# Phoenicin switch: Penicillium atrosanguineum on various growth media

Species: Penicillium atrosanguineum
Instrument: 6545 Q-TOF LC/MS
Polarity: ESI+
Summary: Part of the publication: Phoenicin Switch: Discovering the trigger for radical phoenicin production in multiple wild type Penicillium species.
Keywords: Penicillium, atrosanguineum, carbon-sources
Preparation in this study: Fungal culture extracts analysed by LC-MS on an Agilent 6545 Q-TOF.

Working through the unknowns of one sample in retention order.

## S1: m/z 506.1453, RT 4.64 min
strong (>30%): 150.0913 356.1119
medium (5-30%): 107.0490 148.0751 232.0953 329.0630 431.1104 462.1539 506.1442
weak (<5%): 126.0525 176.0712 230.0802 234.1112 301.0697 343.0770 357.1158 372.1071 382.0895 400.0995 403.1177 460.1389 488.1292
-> Tentative composition C27H24NO9+.
Fragment ions: m/z 506.1442 C27H24NO9+ (precursor) | m/z 462.1539 C26H24NO7+ loss of CO2 | m/z 431.1104 C25H19O7+ loss of C2H5NO2 | m/z 356.1119 C19H18NO6+ loss of C8H6O3 | m/z 329.0630 C17H13O7+ loss of C10H11NO2 | m/z 301.0697 C16H13O6+ | m/z 232.0953 C13H14NO3+ | m/z 150.0913 C9H12NO+ | m/z 148.0751 C9H10NO+ | m/z 107.0490 C7H7O+

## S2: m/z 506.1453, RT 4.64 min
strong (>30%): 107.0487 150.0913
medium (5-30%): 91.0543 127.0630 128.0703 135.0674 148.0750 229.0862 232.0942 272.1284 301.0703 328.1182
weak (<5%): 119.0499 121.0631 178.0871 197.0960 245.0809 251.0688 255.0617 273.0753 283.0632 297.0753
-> Tentative formulas, best first: C27H24NO9+ (94% of fragment height). Low-mass fragments fit 91.0543 C7H7+.

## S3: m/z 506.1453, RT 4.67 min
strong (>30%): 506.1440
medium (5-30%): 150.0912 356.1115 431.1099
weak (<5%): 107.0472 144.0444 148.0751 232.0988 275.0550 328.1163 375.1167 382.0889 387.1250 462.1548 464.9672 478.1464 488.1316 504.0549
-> Tentative composition C27H24NO9+.
Fragment ions: m/z 506.1440 C27H24NO9+ (precursor) | m/z 488.1316 C27H22NO8+ loss of H2O | m/z 478.1464 C26H24NO8+ loss of CO | m/z 462.1548 C26H24NO7+ loss of CO2 | m/z 431.1099 C25H19O7+ loss of C2H5NO2 | m/z 382.0889 C20H16NO7+ loss of C7H8O2 | m/z 356.1115 C19H18NO6+ loss of C8H6O3 | m/z 275.0550 C14H11O6+ | m/z 150.0912 C9H12NO+ | m/z 144.0444 C9H6NO+

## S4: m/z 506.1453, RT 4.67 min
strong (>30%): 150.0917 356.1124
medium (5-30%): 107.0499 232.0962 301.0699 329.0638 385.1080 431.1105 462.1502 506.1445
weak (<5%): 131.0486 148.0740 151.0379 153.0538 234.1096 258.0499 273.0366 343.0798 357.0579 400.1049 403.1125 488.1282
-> Tentative composition C27H24NO9+.
Fragment ions: m/z 506.1445 C27H24NO9+ (precursor) | m/z 431.1105 C25H19O7+ loss of C2H5NO2 | m/z 385.1080 C24H17O5+ loss of C3H7NO4 | m/z 356.1124 C19H18NO6+ loss of C8H6O3 | m/z 329.0638 C17H13O7+ loss of C10H11NO2 | m/z 301.0699 C16H13O6+ | m/z 232.0962 C13H14NO3+ | m/z 150.0917 C9H12NO+ | m/z 107.0499 C7H7O+

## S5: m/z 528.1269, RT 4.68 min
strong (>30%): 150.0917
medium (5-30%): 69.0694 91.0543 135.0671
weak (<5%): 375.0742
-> Tentative formulas, best first: C29H22NO9+ (100% of fragment height). Low-mass fragments fit 150.0917 C9H12NO+, 91.0543 C7H7+, 69.0694 C5H9+.

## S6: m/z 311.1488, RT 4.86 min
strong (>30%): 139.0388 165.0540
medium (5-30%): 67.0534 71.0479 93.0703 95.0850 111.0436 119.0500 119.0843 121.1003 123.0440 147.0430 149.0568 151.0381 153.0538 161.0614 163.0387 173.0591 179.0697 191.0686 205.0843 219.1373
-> Likely formula C16H22O6 ([M+H]+, ion C16H23O6+).
Candidates for C16H22O6 [M+H]+, with the chance of each: CC(=O)c1ccc2c(c1)OCCOCCOCCOCCO2: 14% | something else: 86%
Fragment ions: m/z 219.1373 C14H19O2+ loss of C2H4O4 | m/z 205.0843 C12H13O3+ loss of C4H10O3 | m/z 179.0697 C10H11O3+ loss of C6H12O3 | m/z 165.0540 C9H9O3+ loss of C7H14O3 | m/z 163.0387 C9H7O3+ loss of C7H16O3 | m/z 153.0538 C8H9O3+ loss of C8H14O3 | m/z 151.0381 C8H7O3+ loss of C8H16O3 | m/z 147.0430 C9H7O2+ loss of C7H16O4 | m/z 139.0388 C7H7O3+ loss of C9H16O3 | m/z 123.0440 C7H7O2+ loss of C9H16O4 | m/z 121.1003 C9H13+ loss of C7H10O6 | m/z 119.0843 C9H11+ loss of C7H12O6 | m/z 119.0500 C8H7O+ loss of C8H16O5 | m/z 111.0436 C6H7O2+ | m/z 95.0850 C7H11+ | m/z 93.0703 C7H9+ | m/z 71.0479 C4H7O+ | m/z 67.0534 C5H7+

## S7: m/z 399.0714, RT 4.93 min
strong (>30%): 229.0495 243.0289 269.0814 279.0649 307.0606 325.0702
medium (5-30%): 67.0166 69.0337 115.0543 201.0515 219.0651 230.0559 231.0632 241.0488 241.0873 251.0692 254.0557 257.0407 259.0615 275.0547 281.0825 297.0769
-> Likely formula C20H14O9 ([M+H]+, ion C20H15O9+).
Fragment ions: m/z 325.0702 C18H13O6+ loss of C2H2O3 | m/z 307.0606 C18H11O5+ loss of C2H4O4 | m/z 297.0769 C17H13O5+ loss of C3H2O4 | m/z 279.0649 C17H11O4+ loss of C3H4O5 | m/z 275.0547 C14H11O6+ loss of C6H4O3 | m/z 269.0814 C16H13O4+ loss of C4H2O5 | m/z 254.0557 C15H10O4+• | m/z 251.0692 C16H11O3+ loss of C4H4O6 | m/z 243.0289 C13H7O5+ loss of C7H8O4 | m/z 241.0488 C14H9O4+ loss of C6H6O5 | m/z 229.0495 C13H9O4+ loss of C7H6O5 | m/z 219.0651 C12H11O4+ loss of C8H4O5 | m/z 115.0543 C9H7+ | m/z 69.0337 C4H5O+

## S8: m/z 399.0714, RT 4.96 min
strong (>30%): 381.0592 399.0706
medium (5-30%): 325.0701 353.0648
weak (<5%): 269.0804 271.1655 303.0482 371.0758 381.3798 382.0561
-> Likely formula C20H14O9 ([M+H]+, ion C20H15O9+).
Candidates for C20H14O9 [M+H]+, with the chance of each: COc1cc(OC)c2c(c1)C(=O)c1c(O)c3c(c(O)c1C2=O)C1(O)C=COC1O3 (in silico): 6% | COc1c(C=O)c(C=O)c2c(C=O)c(C(C)C(=O)O)c(C=O)c(C=O)c2c1C=O: 4% | something else: 90%
Fragment ions: m/z 399.0706 C20H15O9+ (precursor) | m/z 381.0592 C20H13O8+ loss of H2O | m/z 371.0758 C19H15O8+ loss of CO | m/z 353.0648 C19H13O7+ loss of CH2O2 | m/z 325.0701 C18H13O6+ loss of C2H2O3 | m/z 303.0482 C15H11O7+ loss of C5H4O2

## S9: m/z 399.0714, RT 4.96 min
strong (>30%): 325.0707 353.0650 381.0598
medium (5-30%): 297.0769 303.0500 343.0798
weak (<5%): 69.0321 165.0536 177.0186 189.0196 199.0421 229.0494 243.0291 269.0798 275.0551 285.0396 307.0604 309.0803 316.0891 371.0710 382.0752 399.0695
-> Likely formula C20H14O9 ([M+H]+, ion C20H15O9+).
Candidates for C20H14O9 [M+H]+, with the chance of each: COc1cc(OC)c2c(c1)C(=O)c1c(O)c3c(c(O)c1C2=O)C1(O)C=COC1O3 (in silico): 6% | COc1c(C=O)c(C=O)c2c(C=O)c(C(C)C(=O)O)c(C=O)c(C=O)c2c1C=O: 4% | something else: 90%
Fragment ions: m/z 399.0695 C20H15O9+ (precursor) | m/z 381.0598 C20H13O8+ loss of H2O | m/z 353.0650 C19H13O7+ loss of CH2O2 | m/z 343.0798 C18H15O7+ loss of C2O2 | m/z 325.0707 C18H13O6+ loss of C2H2O3 | m/z 303.0500 C15H11O7+ loss of C5H4O2 | m/z 297.0769 C17H13O5+ loss of C3H2O4

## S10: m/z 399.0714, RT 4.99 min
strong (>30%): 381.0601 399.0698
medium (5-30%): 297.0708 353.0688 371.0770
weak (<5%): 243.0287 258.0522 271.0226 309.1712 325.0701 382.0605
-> Likely formula C20H14O9 ([M+H]+, ion C20H15O9+).
Candidates for C20H14O9 [M+H]+, with the chance of each: COc1cc(OC)c2c(c1)C(=O)c1c(O)c3c(c(O)c1C2=O)C1(O)C=COC1O3 (in silico): 6% | COc1c(C=O)c(C=O)c2c(C=O)c(C(C)C(=O)O)c(C=O)c(C=O)c2c1C=O: 4% | something else: 90%
Fragment ions: m/z 399.0698 C20H15O9+ (precursor) | m/z 381.0601 C20H13O8+ loss of H2O | m/z 371.0770 C19H15O8+ loss of CO | m/z 325.0701 C18H13O6+ loss of C2H2O3 | m/z 243.0287 C13H7O5+ loss of C7H8O4

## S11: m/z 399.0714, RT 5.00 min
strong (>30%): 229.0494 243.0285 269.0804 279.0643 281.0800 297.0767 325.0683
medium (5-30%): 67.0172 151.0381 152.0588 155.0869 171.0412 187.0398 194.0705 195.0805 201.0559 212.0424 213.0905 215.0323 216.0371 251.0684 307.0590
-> Likely formula C20H14O9 ([M+H]+, ion C20H15O9+).
Fragment ions: m/z 325.0683 C18H13O6+ loss of C2H2O3 | m/z 307.0590 C18H11O5+ loss of C2H4O4 | m/z 297.0767 C17H13O5+ loss of C3H2O4 | m/z 281.0800 C17H13O4+ loss of C3H2O5 | m/z 279.0643 C17H11O4+ loss of C3H4O5 | m/z 269.0804 C16H13O4+ loss of C4H2O5 | m/z 251.0684 C16H11O3+ loss of C4H4O6 | m/z 243.0285 C13H7O5+ loss of C7H8O4 | m/z 229.0494 C13H9O4+ loss of C7H6O5 | m/z 215.0323 C12H7O4+ loss of C8H8O5 | m/z 195.0805 C14H11O+ | m/z 187.0398 C11H7O3+ | m/z 151.0381 C8H7O3+ | m/z 67.0172 C4H3O+

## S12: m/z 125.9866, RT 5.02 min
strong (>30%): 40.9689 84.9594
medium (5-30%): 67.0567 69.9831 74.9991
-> Probably not a sample metabolite as such: calcium adduct ion, CaC3H4NO2+.

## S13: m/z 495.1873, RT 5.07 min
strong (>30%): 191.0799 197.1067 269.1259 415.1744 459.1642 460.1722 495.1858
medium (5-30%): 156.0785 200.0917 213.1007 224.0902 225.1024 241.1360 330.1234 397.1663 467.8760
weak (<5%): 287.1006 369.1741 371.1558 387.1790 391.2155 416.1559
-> Likely formula C25H26N4O7 ([M+H]+, ion C25H27N4O7+).
Fragment ions: m/z 495.1858 C25H27N4O7+ (precursor) | m/z 460.1722 C25H24N4O5+• | m/z 459.1642 C25H23N4O5+ loss of 2 H2O | m/z 330.1234 C20H16N3O2+ loss of C5H11NO5 | m/z 287.1006 C15H15N2O4+ | m/z 269.1259 C13H19NO5+• | m/z 225.1024 C14H13N2O+ | m/z 213.1007 C13H13N2O+ | m/z 200.0917 C9H14NO4+ | m/z 197.1067 C13H13N2+ | m/z 191.0799 C10H11N2O2+

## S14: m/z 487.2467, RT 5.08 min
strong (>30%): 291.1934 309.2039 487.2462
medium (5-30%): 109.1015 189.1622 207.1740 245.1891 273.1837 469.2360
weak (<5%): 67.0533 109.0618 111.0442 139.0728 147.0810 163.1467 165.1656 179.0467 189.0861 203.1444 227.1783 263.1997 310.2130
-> Losses from the precursor: H2O to 469.2360. Low-mass fragments fit 111.0442 C6H7O2+, 109.1015 C8H13+.

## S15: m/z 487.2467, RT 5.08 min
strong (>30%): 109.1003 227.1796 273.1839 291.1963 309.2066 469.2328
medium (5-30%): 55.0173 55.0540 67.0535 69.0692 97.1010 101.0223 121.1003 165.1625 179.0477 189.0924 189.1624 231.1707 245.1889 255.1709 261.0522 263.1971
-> Tentative formulas, best first: C23H39N2O7S+ (96% of fragment height). Low-mass fragments fit 121.1003 C9H13+, 109.1003 C8H13+, 97.1010 C7H13+, 69.0692 C5H9+, 67.0535 C5H7+, 55.0540 C4H7+, 55.0173 C3H3O+.
